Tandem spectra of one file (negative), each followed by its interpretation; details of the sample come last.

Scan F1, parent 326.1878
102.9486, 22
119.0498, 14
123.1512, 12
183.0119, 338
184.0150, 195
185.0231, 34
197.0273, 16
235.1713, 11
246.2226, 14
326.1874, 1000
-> [M-H]- of C18H30O3S; a weak lead is 4-dodecan-6-ylbenzenesulfonic acid, CCCCCCC(CCCCC)c1ccc(S(=O)(=O)O)cc1 or something close to it. Likely class: Benzene and substituted derivatives. What was isolated is the M+1 isotope of that ion. Confidence 0.51. RT = 9.7 min Energy setting: 35.

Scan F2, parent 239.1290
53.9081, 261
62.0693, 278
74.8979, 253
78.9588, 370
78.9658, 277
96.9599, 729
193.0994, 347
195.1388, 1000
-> Ion formula probably C13H19O4-. Some main peaks are unassigned, so the spectrum may be mixed. The spectrum may be mixed. RT = 9.7 min Energy setting: 35.

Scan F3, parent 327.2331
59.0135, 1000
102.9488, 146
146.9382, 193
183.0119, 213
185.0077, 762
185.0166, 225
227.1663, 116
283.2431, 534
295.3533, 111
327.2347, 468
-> Ion C22H31O2-, likely [M-H]- of C22H32O2; structure open. RT = 9.7 min Energy setting: 35.

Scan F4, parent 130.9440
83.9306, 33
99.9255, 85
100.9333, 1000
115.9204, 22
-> Reads as inorganic or metal-containing ion. Confidence 0.80. RT = 9.7 min Energy setting: 35.

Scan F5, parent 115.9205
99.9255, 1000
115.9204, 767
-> Reads as inorganic or metal-containing ion. Confidence 0.65. RT = 9.7 min Energy setting: 35.

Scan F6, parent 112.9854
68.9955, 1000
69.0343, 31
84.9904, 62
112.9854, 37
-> Likely Trifluoroacetic acid, O=C(O)C(F)(F)F (C2HF3O2, [M-H]-). Confidence 0.81. RT = 9.7 min Energy setting: 35.
Candidates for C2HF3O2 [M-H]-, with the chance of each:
  Trifluoroacetic acid, O=C(O)C(F)(F)F (0.81)
  not listed (0.19)
Annotated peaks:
  68.9955 CF3-
  84.9904 CF3O-
  112.9854 precursor

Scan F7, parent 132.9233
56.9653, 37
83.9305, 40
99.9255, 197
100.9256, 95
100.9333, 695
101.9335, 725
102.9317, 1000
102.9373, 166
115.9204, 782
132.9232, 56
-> Reads as inorganic or metal-containing ion. Confidence 0.80. RT = 9.7 min Energy setting: 35.

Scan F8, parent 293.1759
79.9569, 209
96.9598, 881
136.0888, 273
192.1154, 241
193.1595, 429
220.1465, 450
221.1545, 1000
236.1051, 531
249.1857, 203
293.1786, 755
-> Mass differences fit CO2 to 249.1857. No confident formula. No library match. RT = 9.7 min Energy setting: 35.

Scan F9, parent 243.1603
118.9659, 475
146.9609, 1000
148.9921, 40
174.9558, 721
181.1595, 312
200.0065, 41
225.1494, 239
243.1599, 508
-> [M-H]- of C13H24O4; probably Brassylic acid, O=C(O)CCCCCCCCCCCC(=O)O or a near isomer. Some main peaks are unassigned, so the spectrum may be mixed. RT = 9.8 min Energy setting: 35.

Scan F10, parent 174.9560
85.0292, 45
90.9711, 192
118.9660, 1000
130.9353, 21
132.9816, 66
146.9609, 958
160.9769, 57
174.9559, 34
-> Likely calcium adduct ion: CaC3H3O6-. Confidence 0.89. RT = 9.8 min Energy setting: 35.

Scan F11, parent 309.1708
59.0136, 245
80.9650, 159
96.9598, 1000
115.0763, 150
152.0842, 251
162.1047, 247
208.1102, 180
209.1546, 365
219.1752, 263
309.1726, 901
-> No confident formula. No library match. RT = 9.8 min Energy setting: 35.

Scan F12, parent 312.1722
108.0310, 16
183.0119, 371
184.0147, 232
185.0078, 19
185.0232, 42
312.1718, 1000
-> Ion C17H27O3S-, likely [M-H]- of C17H28O3S; structure open. Likely class: Benzene and substituted derivatives. What was isolated is the M+1 isotope of that ion. Confidence 0.93. RT = 9.8 min Energy setting: 35.

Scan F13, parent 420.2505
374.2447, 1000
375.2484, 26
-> Ion formula probably C22H34N3O5-. Confidence 0.56. RT = 9.8 min Energy setting: 35.
Annotated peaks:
  374.2447 C21H32N3O3-

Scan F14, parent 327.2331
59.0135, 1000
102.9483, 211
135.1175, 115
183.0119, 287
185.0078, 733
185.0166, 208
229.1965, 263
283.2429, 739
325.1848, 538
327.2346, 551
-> Ion C22H31O2-, likely [M-H]- of C22H32O2; structure open. RT = 9.8 min Energy setting: 35.

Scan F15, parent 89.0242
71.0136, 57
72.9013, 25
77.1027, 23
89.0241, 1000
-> Ion formula probably C3H5O3-. Confidence 0.54. RT = 9.8 min Energy setting: 35.
Annotated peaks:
  71.0136 C3H3O2-
  89.0241 precursor

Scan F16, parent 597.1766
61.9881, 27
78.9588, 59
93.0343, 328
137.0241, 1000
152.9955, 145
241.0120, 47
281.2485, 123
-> Ion C34H29O10-, likely [M-H]- of C34H30O10; structure open. Confidence 0.70. RT = 9.8 min Energy setting: 35.
Candidates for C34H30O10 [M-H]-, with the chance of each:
  Quiquesetinerviusin a, COc1cc(C2Oc3c(OC)cc(C=CCOC(=O)c4ccc(O)cc4)cc3C2COC(=O)c2ccc(O)cc2)ccc1O (0.21)
  not listed (0.79)
Annotated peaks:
  93.0343 C6H5O-
  137.0241 C7H5O3-

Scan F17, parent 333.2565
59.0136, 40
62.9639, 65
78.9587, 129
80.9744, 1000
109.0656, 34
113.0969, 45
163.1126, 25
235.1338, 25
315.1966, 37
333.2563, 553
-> Ion formula probably C18H38O3P-. Confidence 0.68. RT = 9.8 min Energy setting: 35.
Annotated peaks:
  78.9587 O3P-
  80.9744 H2O3P-
  333.2563 precursor

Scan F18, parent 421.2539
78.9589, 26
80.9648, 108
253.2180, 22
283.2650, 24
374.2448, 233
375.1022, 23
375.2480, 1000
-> Composition C22H34N3O5-; not identified further. What was isolated is the M+1 isotope of that ion. RT = 9.8 min Energy setting: 35.

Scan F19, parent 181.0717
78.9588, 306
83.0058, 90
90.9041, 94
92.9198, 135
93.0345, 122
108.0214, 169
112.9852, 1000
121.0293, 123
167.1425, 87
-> Ion formula probably C6H13O6-. A better scan would help confirm this. Some main peaks are unassigned, so the spectrum may be mixed. RT = 9.8 min Energy setting: 35.

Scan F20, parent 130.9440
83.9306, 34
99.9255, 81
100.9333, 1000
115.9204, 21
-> Reads as inorganic or metal-containing ion. Confidence 0.80. RT = 9.8 min Energy setting: 35.

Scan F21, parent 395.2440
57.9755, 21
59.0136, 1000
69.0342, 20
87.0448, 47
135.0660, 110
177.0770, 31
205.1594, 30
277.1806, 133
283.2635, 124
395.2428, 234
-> Likely CC(C)(C)c1cc(CCC(=O)OCC(CO)(CO)CO)cc(C(C)(C)C)c1O (C22H36O6, [M-H]-). Confidence 0.72. RT = 9.8 min Energy setting: 35.
Candidates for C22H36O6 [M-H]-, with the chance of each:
  CC(C)(C)c1cc(CCC(=O)OCC(CO)(CO)CO)cc(C(C)(C)C)c1O (0.72)
  CCCCc1cc(CCC(=O)OCC(CO)(CO)CO)cc(CCCC)c1O (0.03)
  not listed (0.25)
Annotated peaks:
  59.0136 C2H3O2- acetate or sugar cross-ring ion
  87.0448 C4H7O2-
  135.0660 C5H11O4- (piece *OCC(CO)(CO)CO)
  277.1806 C17H25O3- (piece *OC(=O)CCc1cc(C(C)(C)C)c(O)c(C(C)(C)C)c1)
  395.2428 precursor

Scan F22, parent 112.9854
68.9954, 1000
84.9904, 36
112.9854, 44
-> Ion formula probably C2F3O2-. Confidence 0.54. RT = 9.8 min Energy setting: 35.
Candidates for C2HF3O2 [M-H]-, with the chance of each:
  Trifluoroacetic acid, O=C(O)C(F)(F)F (0.49)
  not listed (0.51)
Annotated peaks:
  68.9954 CF3-
  112.9854 precursor

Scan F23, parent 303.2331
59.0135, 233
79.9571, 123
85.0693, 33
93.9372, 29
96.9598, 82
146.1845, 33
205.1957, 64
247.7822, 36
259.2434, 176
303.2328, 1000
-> Composition C20H31O2-; not identified further. A better scan would help confirm this. Confidence 0.98. RT = 9.8 min Energy setting: 35.
Annotated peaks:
  59.0135 C2H3O2-
  205.1957 C15H25-
  259.2434 C19H31-
  303.2328 precursor

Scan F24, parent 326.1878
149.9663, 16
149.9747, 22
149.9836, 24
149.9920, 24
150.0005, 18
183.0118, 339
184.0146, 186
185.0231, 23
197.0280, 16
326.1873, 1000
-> [M-H]- of C18H30O3S; a weak lead is 4-dodecan-6-ylbenzenesulfonic acid, CCCCCCC(CCCCC)c1ccc(S(=O)(=O)O)cc1 or something close to it. Likely class: Benzene and substituted derivatives. What was isolated is the M+1 isotope of that ion. Confidence 0.51. RT = 9.8 min Energy setting: 35.

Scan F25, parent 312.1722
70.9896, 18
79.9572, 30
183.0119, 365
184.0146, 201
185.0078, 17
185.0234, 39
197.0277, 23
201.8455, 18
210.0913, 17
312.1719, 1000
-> Ion C17H27O3S-, likely [M-H]- of C17H28O3S; structure open. What was isolated is the M+1 isotope of that ion. Confidence 0.93. RT = 9.8 min Energy setting: 35.

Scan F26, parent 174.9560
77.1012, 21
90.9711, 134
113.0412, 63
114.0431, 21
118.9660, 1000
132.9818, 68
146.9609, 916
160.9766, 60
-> Likely calcium adduct ion: CaC3H3O6-. Confidence 0.89. RT = 9.8 min Energy setting: 35.

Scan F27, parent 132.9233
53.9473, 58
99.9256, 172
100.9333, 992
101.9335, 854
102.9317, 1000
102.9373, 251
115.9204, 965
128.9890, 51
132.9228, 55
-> Reads as inorganic or metal-containing ion. Confidence 0.80. RT = 9.8 min Energy setting: 35.

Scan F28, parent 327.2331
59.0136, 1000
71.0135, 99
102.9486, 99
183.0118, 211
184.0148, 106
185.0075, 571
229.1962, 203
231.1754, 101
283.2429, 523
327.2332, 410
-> Ion C22H31O2-, likely [M-H]- of C22H32O2; structure open. Likely class: Fatty Acyls. Confidence 0.97. RT = 9.9 min Energy setting: 35.
Annotated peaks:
  59.0136 C2H3O2-
  71.0135 C3H3O2-
  229.1962 C17H25-
  231.1754 C16H23O-
  283.2429 C21H31-
  327.2332 precursor

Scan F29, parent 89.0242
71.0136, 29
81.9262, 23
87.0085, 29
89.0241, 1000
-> Ion formula probably C3H5O3-. RT = 9.9 min Energy setting: 35.

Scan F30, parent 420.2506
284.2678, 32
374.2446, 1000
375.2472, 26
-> Ion formula probably C22H34N3O5-. Confidence 0.56. RT = 9.9 min Energy setting: 35.
Annotated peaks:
  374.2446 C21H32N3O3-

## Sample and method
Species: Homo sapiens
Acquired on: Thermo Fusion Tribrid Orbitrap
Clinical group: ulcerative colitis
Material: colon biopsy
Treatment: after FMT-AID
Run details: sample source: Biopsy; factor: Post-FMT; chromatography: Reversed phase; ACQUITY UPLC CSH C18 (100 x 1 mm, 1.7 um)
Data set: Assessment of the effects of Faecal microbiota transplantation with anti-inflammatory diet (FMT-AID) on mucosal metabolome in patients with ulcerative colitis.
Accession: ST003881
